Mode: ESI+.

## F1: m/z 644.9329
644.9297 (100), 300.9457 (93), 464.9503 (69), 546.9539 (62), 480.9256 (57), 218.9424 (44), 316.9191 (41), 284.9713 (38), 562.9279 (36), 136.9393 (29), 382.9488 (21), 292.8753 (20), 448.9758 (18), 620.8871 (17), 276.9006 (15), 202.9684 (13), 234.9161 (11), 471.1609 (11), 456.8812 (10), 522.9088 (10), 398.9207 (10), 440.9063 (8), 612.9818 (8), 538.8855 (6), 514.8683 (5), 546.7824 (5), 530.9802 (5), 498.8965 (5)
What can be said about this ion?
Likely inorganic or metal-containing ion. Confidence 0.80. Elutes at 0.4 min.

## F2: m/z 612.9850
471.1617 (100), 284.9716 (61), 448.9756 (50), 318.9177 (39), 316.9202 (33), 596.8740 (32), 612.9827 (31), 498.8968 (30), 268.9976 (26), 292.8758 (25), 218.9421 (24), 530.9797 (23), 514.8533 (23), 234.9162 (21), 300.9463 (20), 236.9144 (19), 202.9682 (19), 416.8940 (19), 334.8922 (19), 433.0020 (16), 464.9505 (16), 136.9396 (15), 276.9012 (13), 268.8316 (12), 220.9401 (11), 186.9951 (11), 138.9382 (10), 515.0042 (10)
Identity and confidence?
Likely inorganic or metal-containing ion. Confidence 0.80. Elutes at 0.4 min.

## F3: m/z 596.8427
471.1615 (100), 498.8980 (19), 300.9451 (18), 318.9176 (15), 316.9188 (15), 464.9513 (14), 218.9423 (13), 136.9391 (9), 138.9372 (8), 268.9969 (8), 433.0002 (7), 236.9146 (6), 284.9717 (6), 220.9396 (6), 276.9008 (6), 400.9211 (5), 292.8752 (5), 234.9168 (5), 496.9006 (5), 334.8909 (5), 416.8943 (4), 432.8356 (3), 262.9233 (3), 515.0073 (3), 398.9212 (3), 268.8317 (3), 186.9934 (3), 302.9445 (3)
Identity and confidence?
Likely inorganic or metal-containing ion. Confidence 0.80. Elutes at 0.4 min.

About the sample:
Sample origin: Homo sapiens
Study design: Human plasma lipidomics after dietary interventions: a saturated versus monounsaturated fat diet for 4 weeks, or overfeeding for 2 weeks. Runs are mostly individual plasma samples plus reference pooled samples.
Material: plasma
Study: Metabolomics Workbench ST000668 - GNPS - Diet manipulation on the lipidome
Tags: Metabolomics Workbench, ST000668, MS analysis
